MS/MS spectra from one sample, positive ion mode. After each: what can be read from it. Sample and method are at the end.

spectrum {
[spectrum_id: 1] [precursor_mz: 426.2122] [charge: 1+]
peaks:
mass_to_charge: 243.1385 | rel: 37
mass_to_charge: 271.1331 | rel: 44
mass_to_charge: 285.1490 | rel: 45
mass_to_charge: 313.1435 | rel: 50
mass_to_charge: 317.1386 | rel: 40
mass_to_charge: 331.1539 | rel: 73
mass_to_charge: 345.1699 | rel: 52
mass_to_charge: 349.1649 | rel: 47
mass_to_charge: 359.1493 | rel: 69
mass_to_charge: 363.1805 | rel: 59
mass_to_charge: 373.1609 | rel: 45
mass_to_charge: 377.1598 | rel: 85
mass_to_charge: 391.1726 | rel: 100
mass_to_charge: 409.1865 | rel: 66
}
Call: C21H32NO8+; most likely C21H28O8 as [M+NH4]+. No structure assigned. Confidence 0.97. Retention 463 s.
Assigned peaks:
- 243.1385 = C16H19O2+
- 285.1490 = C18H21O3+
- 313.1435 = C19H21O4+
- 317.1386 = C18H21O5+
- 345.1699 = C20H25O5+ (loss of CH7NO3)
- 349.1649 = C19H25O6+ (loss of C2H7NO2)
- 359.1493 = C20H23O6+ (loss of CH9NO2)
- 363.1805 = C20H27O6+ (loss of CH5NO2)
- 377.1598 = C20H25O7+ (loss of CH7NO)
- 409.1865 = C21H29O8+ (loss of NH3)

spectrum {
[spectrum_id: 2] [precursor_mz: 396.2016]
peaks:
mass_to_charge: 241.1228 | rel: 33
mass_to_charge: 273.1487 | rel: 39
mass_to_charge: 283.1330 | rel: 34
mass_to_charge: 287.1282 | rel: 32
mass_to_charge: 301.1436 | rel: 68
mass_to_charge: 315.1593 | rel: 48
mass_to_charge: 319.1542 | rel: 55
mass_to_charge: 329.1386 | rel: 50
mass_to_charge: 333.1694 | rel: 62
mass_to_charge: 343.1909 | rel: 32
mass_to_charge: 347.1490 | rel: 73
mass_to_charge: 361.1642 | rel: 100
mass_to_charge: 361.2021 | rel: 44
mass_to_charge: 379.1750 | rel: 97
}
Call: C20H30NO7+; most likely C20H26O7 as [M+NH4]+. No structure assigned. Confidence 0.97. Retention 464 s.
Assigned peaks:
- 273.1487 = C17H21O3+
- 283.1330 = C18H19O3+
- 287.1282 = C17H19O4+
- 301.1436 = C18H21O4+ (loss of C2H9NO3)
- 315.1593 = C19H23O4+ (loss of CH7NO3)
- 319.1542 = C18H23O5+ (loss of C2H7NO2)
- 329.1386 = C19H21O5+ (loss of CH9NO2)
- 347.1490 = C19H23O6+ (loss of CH7NO)

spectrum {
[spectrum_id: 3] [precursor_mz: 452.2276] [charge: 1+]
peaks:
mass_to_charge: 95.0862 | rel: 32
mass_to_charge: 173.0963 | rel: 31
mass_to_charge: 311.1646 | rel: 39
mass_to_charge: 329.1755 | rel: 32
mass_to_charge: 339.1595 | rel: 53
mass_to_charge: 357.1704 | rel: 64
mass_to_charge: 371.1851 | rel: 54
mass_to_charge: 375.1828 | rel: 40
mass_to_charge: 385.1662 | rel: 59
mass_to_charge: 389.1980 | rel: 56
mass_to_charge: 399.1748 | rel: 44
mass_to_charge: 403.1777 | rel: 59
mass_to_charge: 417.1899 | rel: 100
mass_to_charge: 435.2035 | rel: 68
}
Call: Composition C23H34NO8+; not identified further. Confidence 1.00. Retention 470 s.
Assigned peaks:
- 95.0862 = C7H11+
- 173.0963 = C12H13O+
- 311.1646 = C20H23O3+
- 329.1755 = C20H25O4+
- 339.1595 = C21H23O4+
- 357.1704 = C21H25O5+ (loss of C2H9NO3)
- 375.1828 = C21H27O6+ (loss of C2H7NO2)
- 385.1662 = C22H25O6+ (loss of CH9NO2)
- 389.1980 = C22H29O6+ (loss of CH5NO2)
- 403.1777 = C22H27O7+ (loss of CH7NO)
- 435.2035 = C23H31O8+ (loss of NH3)

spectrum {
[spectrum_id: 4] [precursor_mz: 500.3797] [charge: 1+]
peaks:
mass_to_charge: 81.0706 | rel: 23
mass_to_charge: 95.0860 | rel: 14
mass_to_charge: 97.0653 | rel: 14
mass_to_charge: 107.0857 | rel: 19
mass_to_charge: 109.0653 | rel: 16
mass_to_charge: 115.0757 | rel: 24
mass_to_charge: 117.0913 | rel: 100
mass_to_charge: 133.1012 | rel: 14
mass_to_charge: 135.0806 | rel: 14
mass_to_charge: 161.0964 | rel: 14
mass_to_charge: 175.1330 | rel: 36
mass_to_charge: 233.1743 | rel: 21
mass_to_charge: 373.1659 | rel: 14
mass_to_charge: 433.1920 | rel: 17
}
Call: [M+NH4]+ of C24H50O9; probably PPG (8), CC(O)COC(C)COC(C)COC(C)COC(C)COC(C)COC(C)COC(C)CO or a near isomer. Likely class: Organooxygen compounds. Confidence 0.78. Retention 472 s.
Assigned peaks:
- 81.0706 = C6H9+
- 95.0860 = C7H11+
- 97.0653 = C6H9O+
- 107.0857 = C8H11+
- 109.0653 = C7H9O+
- 115.0757 = C6H11O2+
- 117.0913 = C6H13O2+
- 133.1012 = C10H13+
- 135.0806 = C9H11O+
- 161.0964 = C11H13O+
- 175.1330 = C9H19O3+
Possible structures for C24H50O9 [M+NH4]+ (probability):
- PPG (8), CC(O)COC(C)COC(C)COC(C)COC(C)COC(C)COC(C)COC(C)CO (0.21)
- other (0.79)

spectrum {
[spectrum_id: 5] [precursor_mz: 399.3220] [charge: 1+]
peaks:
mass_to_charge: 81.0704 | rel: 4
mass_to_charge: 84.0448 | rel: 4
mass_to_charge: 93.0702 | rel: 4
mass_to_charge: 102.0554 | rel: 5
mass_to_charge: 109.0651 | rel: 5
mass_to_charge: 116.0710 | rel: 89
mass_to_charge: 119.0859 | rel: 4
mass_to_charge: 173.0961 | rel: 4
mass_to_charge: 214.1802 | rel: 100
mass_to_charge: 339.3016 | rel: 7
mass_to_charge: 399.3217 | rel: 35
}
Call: Tentative composition C22H43N2O4+. Confidence 0.64. Retention 475 s.
Assigned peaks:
- 81.0704 = C6H9+
- 84.0448 = C4H6NO+
- 93.0702 = C7H9+
- 102.0554 = C4H8NO2+
- 109.0651 = C7H9O+
- 116.0710 = C5H10NO2+
- 119.0859 = C9H11+
- 173.0961 = C12H13O+
- 214.1802 = C12H24NO2+
- 339.3016 = C20H39N2O2+ (loss of C2H4O2)
- 399.3217 = C22H43N2O4+ precursor

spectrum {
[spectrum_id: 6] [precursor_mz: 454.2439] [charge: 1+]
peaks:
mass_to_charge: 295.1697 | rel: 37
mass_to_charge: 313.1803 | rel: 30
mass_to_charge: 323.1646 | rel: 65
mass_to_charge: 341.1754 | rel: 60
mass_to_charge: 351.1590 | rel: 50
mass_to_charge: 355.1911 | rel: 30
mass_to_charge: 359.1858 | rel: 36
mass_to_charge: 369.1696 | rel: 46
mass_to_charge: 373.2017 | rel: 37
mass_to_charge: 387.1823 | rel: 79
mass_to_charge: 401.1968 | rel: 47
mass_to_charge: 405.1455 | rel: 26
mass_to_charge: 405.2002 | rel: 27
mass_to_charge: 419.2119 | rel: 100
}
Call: C23H36NO8+; most likely C23H32O8 as [M+NH4]+. No structure assigned. Confidence 0.99. Retention 476 s.
Assigned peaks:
- 295.1697 = C20H23O2+
- 313.1803 = C20H25O3+
- 323.1646 = C21H23O3+
- 341.1754 = C21H25O4+
- 355.1911 = C22H27O4+ (loss of CH9NO4)
- 359.1858 = C21H27O5+ (loss of C2H9NO3)
- 373.2017 = C22H29O5+ (loss of CH7NO3)
- 387.1823 = C22H27O6+ (loss of CH9NO2)
- 401.1968 = C23H29O6+ (loss of 2 H2O + NH3)

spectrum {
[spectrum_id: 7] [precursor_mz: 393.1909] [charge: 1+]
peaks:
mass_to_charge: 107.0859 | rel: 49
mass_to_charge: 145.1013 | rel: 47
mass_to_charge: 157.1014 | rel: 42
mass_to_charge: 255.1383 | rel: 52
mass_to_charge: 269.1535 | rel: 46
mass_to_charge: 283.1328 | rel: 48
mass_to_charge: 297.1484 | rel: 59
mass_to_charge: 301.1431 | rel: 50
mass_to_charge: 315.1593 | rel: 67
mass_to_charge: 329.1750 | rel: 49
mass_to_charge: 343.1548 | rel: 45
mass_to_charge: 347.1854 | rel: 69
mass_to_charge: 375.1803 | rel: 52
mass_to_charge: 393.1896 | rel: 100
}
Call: C21H29O7+; most likely C21H28O7 as [M+H]+. No structure assigned. Confidence 0.76. Retention 476 s.
Assigned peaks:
- 107.0859 = C8H11+
- 145.1013 = C11H13+
- 157.1014 = C12H13+
- 255.1383 = C17H19O2+
- 269.1535 = C18H21O2+
- 315.1593 = C19H23O4+ (loss of C2H6O3)
- 329.1750 = C20H25O4+ (loss of CH2O2 + H2O)
- 343.1548 = C20H23O5+ (loss of CH6O2)
- 347.1854 = C20H27O5+ (loss of CH2O2)
- 375.1803 = C21H27O6+ (loss of H2O)
- 393.1896 = C21H29O7+ precursor

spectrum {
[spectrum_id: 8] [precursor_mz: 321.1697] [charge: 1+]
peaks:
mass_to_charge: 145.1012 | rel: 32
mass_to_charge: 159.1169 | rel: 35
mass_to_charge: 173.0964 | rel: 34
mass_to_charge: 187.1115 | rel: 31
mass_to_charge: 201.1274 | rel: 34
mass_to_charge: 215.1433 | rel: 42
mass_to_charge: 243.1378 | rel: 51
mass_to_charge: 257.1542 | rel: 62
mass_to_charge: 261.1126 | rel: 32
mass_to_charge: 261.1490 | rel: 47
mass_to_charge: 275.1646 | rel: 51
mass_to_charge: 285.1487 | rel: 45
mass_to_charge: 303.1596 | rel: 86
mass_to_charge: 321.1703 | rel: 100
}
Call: C18H25O5+; most likely C18H24O5 as [M+H]+. No structure assigned. Confidence 0.86. Retention 477 s.
Assigned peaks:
- 145.1012 = C11H13+
- 159.1169 = C12H15+
- 173.0964 = C12H13O+
- 187.1115 = C13H15O+
- 201.1274 = C14H17O+
- 215.1433 = C15H19O+
- 257.1542 = C17H21O2+ (loss of CH2O2 + H2O)
- 261.1126 = C15H17O4+ (loss of C3H8O)
- 261.1490 = C16H21O3+ (loss of C2H4O2)
- 275.1646 = C17H23O3+ (loss of CH2O2)
- 285.1487 = C18H21O3+ (loss of 2 H2O)
- 303.1596 = C18H23O4+ (loss of H2O)
- 321.1703 = C18H25O5+ precursor

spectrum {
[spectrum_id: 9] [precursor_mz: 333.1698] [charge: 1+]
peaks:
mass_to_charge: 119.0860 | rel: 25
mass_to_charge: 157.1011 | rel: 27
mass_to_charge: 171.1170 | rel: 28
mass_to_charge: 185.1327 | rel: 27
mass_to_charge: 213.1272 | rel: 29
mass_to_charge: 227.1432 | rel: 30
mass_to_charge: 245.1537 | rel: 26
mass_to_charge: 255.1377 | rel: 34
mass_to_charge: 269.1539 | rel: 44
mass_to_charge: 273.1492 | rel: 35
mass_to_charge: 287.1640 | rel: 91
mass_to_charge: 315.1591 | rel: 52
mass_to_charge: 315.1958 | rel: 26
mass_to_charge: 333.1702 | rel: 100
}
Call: Composition C19H25O5+; not identified further. Confidence 1.00. Retention 479 s.
Assigned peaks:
- 119.0860 = C9H11+
- 157.1011 = C12H13+
- 171.1170 = C13H15+
- 185.1327 = C14H17+
- 213.1272 = C15H17O+
- 227.1432 = C16H19O+
- 245.1537 = C16H21O2+ (loss of C3H4O3)
- 269.1539 = C18H21O2+ (loss of CH2O2 + H2O)
- 273.1492 = C17H21O3+ (loss of C2H4O2)
- 315.1591 = C19H23O4+ (loss of H2O)
- 333.1702 = C19H25O5+ precursor

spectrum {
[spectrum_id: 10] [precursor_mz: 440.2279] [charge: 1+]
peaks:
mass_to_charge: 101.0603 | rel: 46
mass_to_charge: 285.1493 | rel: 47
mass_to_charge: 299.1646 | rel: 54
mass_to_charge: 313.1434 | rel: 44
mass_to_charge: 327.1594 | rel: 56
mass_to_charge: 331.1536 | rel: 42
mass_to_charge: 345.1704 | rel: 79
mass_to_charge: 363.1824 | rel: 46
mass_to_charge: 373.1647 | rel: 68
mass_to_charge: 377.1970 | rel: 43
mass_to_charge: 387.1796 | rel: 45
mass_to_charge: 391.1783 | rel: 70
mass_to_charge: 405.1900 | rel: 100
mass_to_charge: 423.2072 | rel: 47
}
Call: C22H34NO8+; most likely C22H30O8 as [M+NH4]+. No structure assigned. Confidence 0.95. Retention 479 s.
Assigned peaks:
- 101.0603 = C5H9O2+
- 299.1646 = C19H23O3+
- 313.1434 = C19H21O4+
- 327.1594 = C20H23O4+
- 345.1704 = C20H25O5+ (loss of C2H9NO3)
- 363.1824 = C20H27O6+ (loss of C2H7NO2)
- 373.1647 = C21H25O6+ (loss of CH9NO2)
- 377.1970 = C21H29O6+ (loss of CH5NO2)

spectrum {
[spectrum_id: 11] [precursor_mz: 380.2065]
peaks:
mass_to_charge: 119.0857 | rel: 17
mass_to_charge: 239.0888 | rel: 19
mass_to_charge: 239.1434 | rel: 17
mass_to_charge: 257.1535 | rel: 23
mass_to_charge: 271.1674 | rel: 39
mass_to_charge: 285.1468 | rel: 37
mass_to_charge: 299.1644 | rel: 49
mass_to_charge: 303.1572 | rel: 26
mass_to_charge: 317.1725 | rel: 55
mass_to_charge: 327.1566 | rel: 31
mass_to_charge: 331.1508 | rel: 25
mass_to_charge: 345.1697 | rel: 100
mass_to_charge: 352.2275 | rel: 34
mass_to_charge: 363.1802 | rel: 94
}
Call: Tentative composition C20H30NO6+. Another ion of the same compound would help confirm this. Confidence 0.89. Retention 483 s.
Assigned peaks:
- 119.0857 = C9H11+
- 239.1434 = C17H19O+
- 257.1535 = C17H21O2+
- 299.1644 = C19H23O3+ (loss of CH7NO3)
- 345.1697 = C20H25O5+ (loss of H2O + NH3)
- 363.1802 = C20H27O6+ (loss of NH3)

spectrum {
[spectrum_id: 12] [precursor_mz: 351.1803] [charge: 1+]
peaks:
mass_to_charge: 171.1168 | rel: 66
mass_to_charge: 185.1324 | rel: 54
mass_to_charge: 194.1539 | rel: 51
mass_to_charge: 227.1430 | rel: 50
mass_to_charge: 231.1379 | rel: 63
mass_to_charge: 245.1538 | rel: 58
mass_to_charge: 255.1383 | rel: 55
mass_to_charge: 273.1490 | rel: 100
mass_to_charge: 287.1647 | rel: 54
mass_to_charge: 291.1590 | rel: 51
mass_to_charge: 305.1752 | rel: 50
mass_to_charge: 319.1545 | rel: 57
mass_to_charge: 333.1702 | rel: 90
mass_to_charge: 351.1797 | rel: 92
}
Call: C19H27O6+; most likely C19H26O6 as [M+H]+. No structure assigned. Confidence 0.89. Retention 484 s.
Assigned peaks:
- 171.1168 = C13H15+
- 185.1324 = C14H17+
- 227.1430 = C16H19O+
- 231.1379 = C15H19O2+
- 245.1538 = C16H21O2+
- 255.1383 = C17H19O2+ (loss of C2H8O4)
- 273.1490 = C17H21O3+ (loss of C2H6O3)
- 287.1647 = C18H23O3+ (loss of CH2O2 + H2O)
- 291.1590 = C17H23O4+ (loss of C2H4O2)
- 305.1752 = C18H25O4+ (loss of CH2O2)
- 319.1545 = C18H23O5+ (loss of CH4O)
- 333.1702 = C19H25O5+ (loss of H2O)
- 351.1797 = C19H27O6+ precursor

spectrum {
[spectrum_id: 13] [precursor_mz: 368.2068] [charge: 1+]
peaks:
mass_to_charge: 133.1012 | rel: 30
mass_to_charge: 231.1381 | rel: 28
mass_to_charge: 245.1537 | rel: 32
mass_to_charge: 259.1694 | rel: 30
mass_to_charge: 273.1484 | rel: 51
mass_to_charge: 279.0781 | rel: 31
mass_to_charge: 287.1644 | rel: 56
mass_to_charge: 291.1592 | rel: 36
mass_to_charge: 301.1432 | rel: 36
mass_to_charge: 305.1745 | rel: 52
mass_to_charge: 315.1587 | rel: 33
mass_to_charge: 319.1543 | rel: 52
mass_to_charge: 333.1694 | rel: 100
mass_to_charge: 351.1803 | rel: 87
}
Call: C19H30NO6+; most likely C19H26O6 as [M+NH4]+. No structure assigned. Confidence 0.98. Retention 488 s.
Assigned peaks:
- 133.1012 = C10H13+
- 231.1381 = C15H19O2+
- 245.1537 = C16H21O2+
- 259.1694 = C17H23O2+
- 273.1484 = C17H21O3+ (loss of C2H9NO3)
- 287.1644 = C18H23O3+ (loss of CH7NO3)
- 291.1592 = C17H23O4+ (loss of C2H7NO2)
- 319.1543 = C18H23O5+ (loss of CH7NO)
- 351.1803 = C19H27O6+ (loss of NH3)

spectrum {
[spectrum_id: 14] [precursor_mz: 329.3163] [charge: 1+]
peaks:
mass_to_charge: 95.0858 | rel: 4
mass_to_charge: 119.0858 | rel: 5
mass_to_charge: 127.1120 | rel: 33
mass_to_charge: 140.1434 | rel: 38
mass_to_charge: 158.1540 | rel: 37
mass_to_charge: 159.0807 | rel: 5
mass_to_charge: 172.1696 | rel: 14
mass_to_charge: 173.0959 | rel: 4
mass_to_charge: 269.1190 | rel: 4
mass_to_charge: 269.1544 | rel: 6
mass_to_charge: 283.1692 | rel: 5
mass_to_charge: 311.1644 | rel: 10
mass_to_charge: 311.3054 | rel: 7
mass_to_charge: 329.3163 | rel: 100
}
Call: Tentative composition C19H41N2O2+. Confidence 0.52. Retention 489 s.
Assigned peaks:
- 95.0858 = C7H11+
- 119.0858 = C9H11+
- 127.1120 = C8H15O+
- 140.1434 = C9H18N+
- 158.1540 = C9H20NO+
- 172.1696 = C10H22NO+
- 329.3163 = C19H41N2O2+ precursor

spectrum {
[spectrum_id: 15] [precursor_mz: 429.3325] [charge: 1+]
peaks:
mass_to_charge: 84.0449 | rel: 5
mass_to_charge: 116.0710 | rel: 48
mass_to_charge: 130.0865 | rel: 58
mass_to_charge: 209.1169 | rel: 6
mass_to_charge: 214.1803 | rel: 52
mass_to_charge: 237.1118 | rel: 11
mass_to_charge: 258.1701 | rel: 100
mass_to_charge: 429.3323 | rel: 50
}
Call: Tentative composition C23H45N2O5+. Confidence 0.54. Retention 492 s.
Assigned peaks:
- 84.0449 = C4H6NO+
- 116.0710 = C5H10NO2+
- 130.0865 = C6H12NO2+
- 214.1803 = C12H24NO2+
- 258.1701 = C13H24NO4+
- 429.3323 = C23H45N2O5+ precursor

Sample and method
Source given for the study: environmental samples
Instrument: Q Exactive
Preparation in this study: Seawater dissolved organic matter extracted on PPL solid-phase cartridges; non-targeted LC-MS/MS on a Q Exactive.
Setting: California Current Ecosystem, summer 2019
Extract: PPL solid-phase extraction
Material: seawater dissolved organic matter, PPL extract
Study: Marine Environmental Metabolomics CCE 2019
